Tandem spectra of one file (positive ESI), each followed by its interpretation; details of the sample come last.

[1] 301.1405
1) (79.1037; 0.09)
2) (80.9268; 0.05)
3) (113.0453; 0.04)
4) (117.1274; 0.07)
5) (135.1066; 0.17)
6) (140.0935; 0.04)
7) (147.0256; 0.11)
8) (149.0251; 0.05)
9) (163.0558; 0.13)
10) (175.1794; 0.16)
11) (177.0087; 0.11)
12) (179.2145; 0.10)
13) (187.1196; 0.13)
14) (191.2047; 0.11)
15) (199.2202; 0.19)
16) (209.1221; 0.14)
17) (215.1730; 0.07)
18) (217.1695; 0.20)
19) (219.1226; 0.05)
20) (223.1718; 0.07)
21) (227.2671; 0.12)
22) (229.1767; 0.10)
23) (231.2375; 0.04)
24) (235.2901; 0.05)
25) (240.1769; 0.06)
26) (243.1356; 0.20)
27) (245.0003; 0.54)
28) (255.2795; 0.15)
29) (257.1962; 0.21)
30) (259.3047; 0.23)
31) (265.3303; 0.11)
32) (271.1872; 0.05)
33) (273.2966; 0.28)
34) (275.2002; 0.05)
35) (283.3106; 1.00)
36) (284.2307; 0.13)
Best ion formula, uncertain: C16H22NaO4+. This scan alone may not settle the call. Much of the strong signal is not assigned to this ion. RT 13.4 min.

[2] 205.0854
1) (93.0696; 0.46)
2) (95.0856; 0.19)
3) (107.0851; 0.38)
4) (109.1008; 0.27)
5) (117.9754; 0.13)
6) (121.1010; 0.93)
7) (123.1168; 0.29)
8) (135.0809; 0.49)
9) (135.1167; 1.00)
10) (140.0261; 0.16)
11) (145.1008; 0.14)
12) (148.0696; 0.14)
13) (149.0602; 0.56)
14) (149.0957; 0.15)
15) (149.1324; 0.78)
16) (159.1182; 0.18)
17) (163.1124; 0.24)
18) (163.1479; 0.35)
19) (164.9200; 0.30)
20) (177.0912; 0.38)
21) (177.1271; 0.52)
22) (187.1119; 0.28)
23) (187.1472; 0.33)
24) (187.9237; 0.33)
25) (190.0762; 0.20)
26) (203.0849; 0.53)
Best ion formula, uncertain: C12H13O3+. RT 13.4 min.

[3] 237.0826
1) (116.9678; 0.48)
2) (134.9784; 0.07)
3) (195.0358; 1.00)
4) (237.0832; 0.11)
Probably not a sample metabolite as such: calcium adduct ion, CaC8H21O3S+. (p = 0.93). RT 13.4 min.

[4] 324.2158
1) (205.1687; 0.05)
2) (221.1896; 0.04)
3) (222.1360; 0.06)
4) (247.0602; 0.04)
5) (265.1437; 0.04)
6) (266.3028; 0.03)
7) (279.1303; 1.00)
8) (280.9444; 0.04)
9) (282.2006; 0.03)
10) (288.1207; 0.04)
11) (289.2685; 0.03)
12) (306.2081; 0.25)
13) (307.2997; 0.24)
Best ion formula, uncertain: C18H30NO4+. Much of the strong signal is not assigned to this ion. RT 13.5 min.

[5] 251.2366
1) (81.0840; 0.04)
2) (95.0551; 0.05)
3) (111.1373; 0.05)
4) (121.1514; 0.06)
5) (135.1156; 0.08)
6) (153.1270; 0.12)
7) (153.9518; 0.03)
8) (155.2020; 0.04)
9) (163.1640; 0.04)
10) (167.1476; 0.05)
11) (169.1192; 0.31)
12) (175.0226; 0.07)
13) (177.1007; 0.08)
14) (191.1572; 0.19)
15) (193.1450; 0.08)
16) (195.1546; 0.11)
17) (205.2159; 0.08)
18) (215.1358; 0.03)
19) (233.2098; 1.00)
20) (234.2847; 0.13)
Ion formula C17H31O+; adduct and structure open. This scan alone may not settle the call. Much of the strong signal is not assigned to this ion. RT 13.6 min.

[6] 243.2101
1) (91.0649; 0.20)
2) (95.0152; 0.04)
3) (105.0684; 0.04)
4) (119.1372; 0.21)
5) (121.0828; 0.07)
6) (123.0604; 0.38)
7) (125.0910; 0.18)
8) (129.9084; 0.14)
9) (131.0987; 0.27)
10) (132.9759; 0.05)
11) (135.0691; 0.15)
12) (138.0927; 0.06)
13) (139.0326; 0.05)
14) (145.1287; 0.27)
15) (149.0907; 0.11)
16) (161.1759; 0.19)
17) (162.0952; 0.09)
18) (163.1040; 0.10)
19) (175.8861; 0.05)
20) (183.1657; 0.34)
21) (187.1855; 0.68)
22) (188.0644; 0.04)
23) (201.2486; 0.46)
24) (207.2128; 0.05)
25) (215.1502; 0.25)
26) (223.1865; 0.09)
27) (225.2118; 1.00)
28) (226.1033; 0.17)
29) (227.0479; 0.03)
Best ion formula, uncertain: C18H27+. This ion alone may not settle the call. Much of the strong signal is not assigned to this ion. RT 13.6 min.

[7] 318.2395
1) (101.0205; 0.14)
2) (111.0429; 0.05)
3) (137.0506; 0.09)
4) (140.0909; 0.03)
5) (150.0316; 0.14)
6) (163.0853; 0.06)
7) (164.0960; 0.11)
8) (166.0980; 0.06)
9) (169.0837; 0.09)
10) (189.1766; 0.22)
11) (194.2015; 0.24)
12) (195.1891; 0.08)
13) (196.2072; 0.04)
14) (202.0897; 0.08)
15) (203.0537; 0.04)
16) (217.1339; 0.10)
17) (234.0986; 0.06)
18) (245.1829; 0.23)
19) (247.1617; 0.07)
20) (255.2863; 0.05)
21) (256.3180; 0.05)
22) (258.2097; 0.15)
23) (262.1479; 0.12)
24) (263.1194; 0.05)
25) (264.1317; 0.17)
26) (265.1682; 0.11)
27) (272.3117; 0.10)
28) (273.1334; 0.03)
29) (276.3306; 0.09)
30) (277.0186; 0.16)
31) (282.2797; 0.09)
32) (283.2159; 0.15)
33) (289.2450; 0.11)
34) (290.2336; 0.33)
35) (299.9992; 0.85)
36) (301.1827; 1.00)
Ion formula C18H33NNaO2+; adduct and structure open. This ion alone may not settle the call. Much of the strong signal is not assigned to this ion. RT 13.6 min.

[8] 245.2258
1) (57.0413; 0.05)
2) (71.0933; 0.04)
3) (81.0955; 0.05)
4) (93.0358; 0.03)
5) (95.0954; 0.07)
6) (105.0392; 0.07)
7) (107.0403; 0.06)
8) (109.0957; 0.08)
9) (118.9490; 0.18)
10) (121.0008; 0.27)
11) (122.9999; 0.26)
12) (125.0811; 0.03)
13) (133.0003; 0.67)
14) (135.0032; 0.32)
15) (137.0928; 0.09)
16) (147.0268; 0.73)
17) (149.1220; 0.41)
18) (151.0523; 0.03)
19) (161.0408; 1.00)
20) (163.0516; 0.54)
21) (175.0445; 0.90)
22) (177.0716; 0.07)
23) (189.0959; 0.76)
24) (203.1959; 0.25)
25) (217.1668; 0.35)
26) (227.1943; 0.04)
Ion formula C18H29+; adduct and structure open. This scan alone may not settle the call. Much of the strong signal is not assigned to this ion. RT 13.7 min.

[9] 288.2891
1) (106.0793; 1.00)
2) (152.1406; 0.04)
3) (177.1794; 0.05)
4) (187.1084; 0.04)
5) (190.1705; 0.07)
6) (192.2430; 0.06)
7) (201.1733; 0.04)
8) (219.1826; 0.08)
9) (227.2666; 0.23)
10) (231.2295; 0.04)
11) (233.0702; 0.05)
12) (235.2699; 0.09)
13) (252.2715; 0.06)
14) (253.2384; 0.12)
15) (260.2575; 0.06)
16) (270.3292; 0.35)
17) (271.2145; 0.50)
Best ion formula, uncertain: C17H38NO2+. Much of the strong signal is not assigned to this ion. RT 13.7 min.

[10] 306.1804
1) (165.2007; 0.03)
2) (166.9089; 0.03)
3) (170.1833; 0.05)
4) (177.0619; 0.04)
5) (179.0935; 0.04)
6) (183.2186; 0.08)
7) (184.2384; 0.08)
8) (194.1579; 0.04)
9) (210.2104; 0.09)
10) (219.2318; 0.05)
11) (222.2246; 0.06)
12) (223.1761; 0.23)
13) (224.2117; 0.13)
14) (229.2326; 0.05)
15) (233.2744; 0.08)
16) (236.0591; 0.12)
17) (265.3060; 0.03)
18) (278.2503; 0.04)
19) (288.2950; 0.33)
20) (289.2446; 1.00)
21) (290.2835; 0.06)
Best ion formula, uncertain: C16H24N3O3+. This scan alone may not settle the call. Much of the strong signal is not assigned to this ion. RT 13.8 min.

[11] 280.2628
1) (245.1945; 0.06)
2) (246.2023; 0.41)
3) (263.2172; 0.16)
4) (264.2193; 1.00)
Ion formula C18H34NO+; adduct and structure open. This scan alone may not settle the call. Much of the strong signal is not assigned to this ion. RT 13.8 min.

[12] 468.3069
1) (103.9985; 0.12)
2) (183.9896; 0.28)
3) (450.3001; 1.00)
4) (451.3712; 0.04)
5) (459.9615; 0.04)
Best ion formula, uncertain: C22H47NO7P+. This scan alone may not settle the call. RT 13.8 min.

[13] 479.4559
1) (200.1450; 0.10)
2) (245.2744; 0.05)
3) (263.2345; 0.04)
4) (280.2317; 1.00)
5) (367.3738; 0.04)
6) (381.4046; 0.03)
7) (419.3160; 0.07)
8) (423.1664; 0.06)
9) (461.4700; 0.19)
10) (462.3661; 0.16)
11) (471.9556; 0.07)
Best ion formula, uncertain: C30H59N2O2+. This scan alone may not settle the call. Much of the strong signal is not assigned to this ion. RT 13.9 min.

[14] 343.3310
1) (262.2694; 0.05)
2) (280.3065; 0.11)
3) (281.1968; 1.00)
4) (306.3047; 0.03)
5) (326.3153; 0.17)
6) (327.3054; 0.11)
Best ion formula, uncertain: C20H43N2O2+. This scan alone may not settle the call. Much of the strong signal is not assigned to this ion. RT 13.9 min.

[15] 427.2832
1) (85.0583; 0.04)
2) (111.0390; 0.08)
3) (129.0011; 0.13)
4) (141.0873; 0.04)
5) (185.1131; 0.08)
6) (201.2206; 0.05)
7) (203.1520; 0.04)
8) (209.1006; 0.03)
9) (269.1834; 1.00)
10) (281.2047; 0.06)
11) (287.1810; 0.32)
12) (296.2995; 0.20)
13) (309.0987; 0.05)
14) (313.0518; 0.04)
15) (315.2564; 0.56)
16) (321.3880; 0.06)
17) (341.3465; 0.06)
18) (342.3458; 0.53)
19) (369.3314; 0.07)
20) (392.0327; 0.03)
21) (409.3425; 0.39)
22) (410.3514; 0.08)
Best ion formula, uncertain: C27H39O4+. This scan alone may not settle the call. Much of the strong signal is not assigned to this ion. RT 14.1 min.

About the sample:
Species: Homo sapiens
MS platform: LTQ Orbitrap Velos
Sample metadata: treatment: mock infection; method: lipidomics, positive mode; time: 3 hours; material: Calu-3 2B4 cells
Dataset: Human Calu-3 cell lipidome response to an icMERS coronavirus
